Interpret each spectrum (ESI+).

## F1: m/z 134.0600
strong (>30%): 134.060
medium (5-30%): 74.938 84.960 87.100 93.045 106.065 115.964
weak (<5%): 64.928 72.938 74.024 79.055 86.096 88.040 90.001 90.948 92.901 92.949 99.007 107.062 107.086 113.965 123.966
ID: Ion formula probably C8H8NO+. This spectrum alone may not be enough to confirm it. tR 488 s.

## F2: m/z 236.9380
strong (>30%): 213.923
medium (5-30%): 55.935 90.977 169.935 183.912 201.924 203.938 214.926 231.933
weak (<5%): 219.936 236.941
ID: Reads as inorganic or metal-containing ion. Estimated probability 0.80. tR 492 s.

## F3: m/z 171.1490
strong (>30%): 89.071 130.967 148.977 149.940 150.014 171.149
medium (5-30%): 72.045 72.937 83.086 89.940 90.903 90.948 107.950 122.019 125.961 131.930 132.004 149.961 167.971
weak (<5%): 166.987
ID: Ion formula probably C9H19N2O+. This scan alone may not settle the call. Some main peaks are unassigned, so the spectrum may be mixed. tR 489 s.

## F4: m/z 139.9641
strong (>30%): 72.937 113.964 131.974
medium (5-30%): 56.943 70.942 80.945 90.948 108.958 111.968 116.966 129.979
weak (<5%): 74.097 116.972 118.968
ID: Reads as inorganic or metal-containing ion. Estimated probability 0.80. tR 498 s.

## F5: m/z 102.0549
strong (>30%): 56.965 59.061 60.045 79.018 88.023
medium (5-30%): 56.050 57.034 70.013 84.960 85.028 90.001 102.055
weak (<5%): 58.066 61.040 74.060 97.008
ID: Ion formula probably C4H8NO2+. Some main peaks are unassigned, so the spectrum may be mixed. tR 491 s.

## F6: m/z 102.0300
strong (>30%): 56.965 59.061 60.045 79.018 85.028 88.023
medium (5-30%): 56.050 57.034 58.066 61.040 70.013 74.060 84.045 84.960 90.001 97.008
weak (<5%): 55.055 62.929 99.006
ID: Low-mass fragments fit 85.028 C4H5O2+, 57.034 C3H5O+. tR 501 s.

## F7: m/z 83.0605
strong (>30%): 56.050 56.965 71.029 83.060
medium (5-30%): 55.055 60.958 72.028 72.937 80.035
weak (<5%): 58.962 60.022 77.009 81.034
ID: Ion formula probably C4H7N2+. This ion alone may not settle the call. tR 492 s.

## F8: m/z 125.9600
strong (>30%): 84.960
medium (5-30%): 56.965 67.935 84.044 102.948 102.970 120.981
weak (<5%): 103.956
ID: Reads as inorganic or metal-containing ion. Estimated probability 0.80. tR 490 s.

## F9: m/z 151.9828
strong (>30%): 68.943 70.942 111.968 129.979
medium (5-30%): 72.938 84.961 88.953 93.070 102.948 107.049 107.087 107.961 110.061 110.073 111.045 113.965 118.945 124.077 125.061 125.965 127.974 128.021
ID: Reads as inorganic or metal-containing ion. Estimated probability 0.80. tR 490 s.

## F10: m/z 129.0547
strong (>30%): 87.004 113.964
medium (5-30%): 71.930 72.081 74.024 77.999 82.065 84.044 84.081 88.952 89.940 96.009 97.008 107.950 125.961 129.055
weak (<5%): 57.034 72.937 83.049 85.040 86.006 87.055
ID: Low-mass fragments fit 84.044 C4H6NO+, 74.024 C2H4NO2+. tR 494 s.

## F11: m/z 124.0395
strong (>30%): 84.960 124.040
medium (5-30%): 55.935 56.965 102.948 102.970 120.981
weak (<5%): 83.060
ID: Ion formula probably C6H6NO2+. This spectrum alone may not be enough to confirm it. Some main peaks are unassigned, so the spectrum may be mixed. tR 501 s.

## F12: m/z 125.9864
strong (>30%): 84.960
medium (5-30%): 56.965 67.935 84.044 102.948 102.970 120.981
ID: Probably not a sample metabolite as such: calcium adduct ion, CaC3H4NO2+. Estimated probability 0.65. tR 492 s.

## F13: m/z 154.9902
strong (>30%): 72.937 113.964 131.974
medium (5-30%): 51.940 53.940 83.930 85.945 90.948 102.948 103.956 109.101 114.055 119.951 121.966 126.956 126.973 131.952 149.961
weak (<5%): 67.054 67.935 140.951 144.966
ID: Reads as inorganic or metal-containing ion. Estimated probability 0.80. tR 500 s.

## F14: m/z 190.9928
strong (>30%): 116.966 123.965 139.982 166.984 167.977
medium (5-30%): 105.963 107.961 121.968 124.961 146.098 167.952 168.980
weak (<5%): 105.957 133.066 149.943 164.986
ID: Reads as inorganic or metal-containing ion. Estimated probability 0.80. tR 495 s.

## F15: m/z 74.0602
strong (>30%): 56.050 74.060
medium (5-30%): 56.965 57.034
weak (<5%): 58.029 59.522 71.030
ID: Likely formula C3H7NO ([M+H]+, ion C3H8NO+). Estimated probability 0.99. tR 494 s.
Peak formulas, by exact mass: 74.060 = precursor; 58.029 = C2H4NO+ loss of CH4; 57.034 = C3H5O+ loss of NH3; 56.050 = C3H6N+ loss of H2O
Structure candidates for C3H7NO [M+H]+, most likely first: Aminoacetone, CC(=O)CN (28%); Propanamide, CCC(N)=O (4%); 3-Aminopropanal, NCCC=O (3%); something else (65%)

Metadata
Organism: Mus musculus
Acquired on: Q Exactive
Time: age 14 weeks
Medium: high-fat diet
Treatment: air (control)
Health: healthy
Material: feces
Method: RPLC positive mode Q Exactive
Genotype: Ldlr knockout
Title: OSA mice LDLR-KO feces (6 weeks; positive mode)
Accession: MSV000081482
